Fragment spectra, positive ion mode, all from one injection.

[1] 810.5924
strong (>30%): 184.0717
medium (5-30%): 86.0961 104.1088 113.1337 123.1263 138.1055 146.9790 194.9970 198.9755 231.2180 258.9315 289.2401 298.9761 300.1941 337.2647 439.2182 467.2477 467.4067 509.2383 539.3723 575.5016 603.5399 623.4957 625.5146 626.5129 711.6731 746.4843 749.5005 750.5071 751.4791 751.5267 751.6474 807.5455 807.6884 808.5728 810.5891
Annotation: C46H85NO8P+; most likely C46H84NO8P as [M+H]+. No structure assigned. Class: Glycerophospholipids. This scan alone may not settle the call. Estimated probability 0.83. Observed at 11.7 min.
Peak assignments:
  86.0961 = C5H12N+
  467.4067 = C29H55O4+
  575.5016 = C37H67O4+
  623.4957 = C34H72O7P+
  751.5267 = C43H76O8P+
  810.5891 = precursor

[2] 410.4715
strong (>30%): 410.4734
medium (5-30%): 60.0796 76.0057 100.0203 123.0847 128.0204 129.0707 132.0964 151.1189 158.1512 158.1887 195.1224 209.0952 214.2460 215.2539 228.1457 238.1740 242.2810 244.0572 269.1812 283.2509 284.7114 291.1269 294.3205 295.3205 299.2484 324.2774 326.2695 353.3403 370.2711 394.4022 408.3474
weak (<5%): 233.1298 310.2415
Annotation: Tentative composition C28H60N+. This scan alone may not settle the call. Observed at 11.1 min.

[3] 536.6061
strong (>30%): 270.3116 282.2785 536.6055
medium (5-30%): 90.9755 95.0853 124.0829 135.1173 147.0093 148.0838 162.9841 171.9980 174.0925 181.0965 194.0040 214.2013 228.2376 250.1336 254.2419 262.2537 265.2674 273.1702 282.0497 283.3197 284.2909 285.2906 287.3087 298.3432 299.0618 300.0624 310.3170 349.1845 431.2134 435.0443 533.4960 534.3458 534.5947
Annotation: Fragments with one fitting formula: 135.1173 C10H15+, 95.0853 C7H11+. Observed at 11.6 min.

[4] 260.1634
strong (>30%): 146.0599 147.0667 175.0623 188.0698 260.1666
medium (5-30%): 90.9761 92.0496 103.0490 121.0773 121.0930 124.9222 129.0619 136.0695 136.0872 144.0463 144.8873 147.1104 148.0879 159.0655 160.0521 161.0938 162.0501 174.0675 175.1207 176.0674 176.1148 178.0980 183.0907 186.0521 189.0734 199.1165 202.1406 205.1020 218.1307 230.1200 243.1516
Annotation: Candidate ion formulas, none certain: C16H22NO2+ (score 0.62, explains 55%). Top candidate: [M+H]+ of C16H21NO2. Assuming C16H22NO2+: assigned ions: 188.0698 C11H10NO2+, 146.0599 C9H8NO+, 92.0496 C6H6N+. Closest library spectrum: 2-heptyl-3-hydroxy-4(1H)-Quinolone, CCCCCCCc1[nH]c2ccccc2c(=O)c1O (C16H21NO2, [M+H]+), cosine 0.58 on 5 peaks; too weak to name it. Observed at 11.7 min.

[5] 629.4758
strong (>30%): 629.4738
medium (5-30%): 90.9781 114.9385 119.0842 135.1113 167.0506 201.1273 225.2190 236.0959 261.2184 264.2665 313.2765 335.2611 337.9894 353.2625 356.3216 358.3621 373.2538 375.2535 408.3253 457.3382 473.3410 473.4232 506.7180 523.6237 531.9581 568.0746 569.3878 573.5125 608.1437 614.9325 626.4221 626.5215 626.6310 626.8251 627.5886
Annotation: Tentative composition C37H66NaO6+. This ion alone may not settle the call. Observed at 11.2 min.

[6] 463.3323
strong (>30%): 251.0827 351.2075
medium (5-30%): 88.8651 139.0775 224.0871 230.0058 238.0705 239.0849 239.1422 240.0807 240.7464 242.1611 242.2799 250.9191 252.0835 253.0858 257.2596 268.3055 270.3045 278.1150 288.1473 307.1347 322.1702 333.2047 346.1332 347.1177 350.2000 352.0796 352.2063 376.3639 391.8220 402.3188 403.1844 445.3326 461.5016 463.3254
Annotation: Tentative composition C30H43N2O2+. Estimated probability 0.60. Observed at 11.2 min.
Peak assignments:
  239.0849 = C19H11+
  239.1422 = C17H19O+
  240.0807 = C18H10N+
  257.2596 = C15H33N2O+
  278.1150 = C18H16NO2+
  351.2075 = C22H27N2O2+
  463.3254 = precursor
Structure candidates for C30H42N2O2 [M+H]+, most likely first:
  0.04 1,4-bis(2-ethylhexylamino)anthracene-9,10-dione, CCCCC(CC)CNc1ccc(NCC(CC)CCCC)c2c1C(=O)c1ccccc1C2=O
  0.04 1-(2-ethylhexylamino)-4-(octylamino)anthracene-9,10-dione, CCCCCCCCNc1ccc(NCC(CC)CCCC)c2c1C(=O)c1ccccc1C2=O
  0.04 1,4-bis(octylamino)anthracene-9,10-dione, CCCCCCCCNc1ccc(NCCCCCCCC)c2c1C(=O)c1ccccc1C2=O
  0.03 1,5-bis(octylamino)anthracene-9,10-dione, CCCCCCCCNc1cccc2c1C(=O)c1cccc(NCCCCCCCC)c1C2=O
  0.85 other

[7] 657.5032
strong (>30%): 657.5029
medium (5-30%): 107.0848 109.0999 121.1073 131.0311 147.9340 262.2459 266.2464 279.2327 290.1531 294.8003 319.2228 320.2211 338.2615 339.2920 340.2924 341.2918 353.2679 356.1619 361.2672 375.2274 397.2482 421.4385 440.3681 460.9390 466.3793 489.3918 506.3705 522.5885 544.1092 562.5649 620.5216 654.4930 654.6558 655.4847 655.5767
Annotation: Tentative composition C39H70NaO6+. This ion alone may not settle the call. Observed at 11.8 min.

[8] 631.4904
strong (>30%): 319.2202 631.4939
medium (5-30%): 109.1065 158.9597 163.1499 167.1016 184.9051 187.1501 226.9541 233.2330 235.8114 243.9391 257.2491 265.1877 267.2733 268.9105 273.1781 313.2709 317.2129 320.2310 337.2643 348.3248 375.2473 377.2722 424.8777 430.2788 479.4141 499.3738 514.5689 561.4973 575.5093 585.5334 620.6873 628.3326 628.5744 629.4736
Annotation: Tentative composition C39H67O6+. This scan alone may not settle the call. Some main peaks are unassigned, so the spectrum may be mixed. Observed at 11.6 min.

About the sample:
Source given for the study: Homo sapiens
Instrument: maXis
Preparation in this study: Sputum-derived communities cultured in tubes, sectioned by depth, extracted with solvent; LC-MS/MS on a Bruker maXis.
Material: sputum culture section
Project: 3D WinCF Tubes
Tags: cystic fibrosis
MassIVE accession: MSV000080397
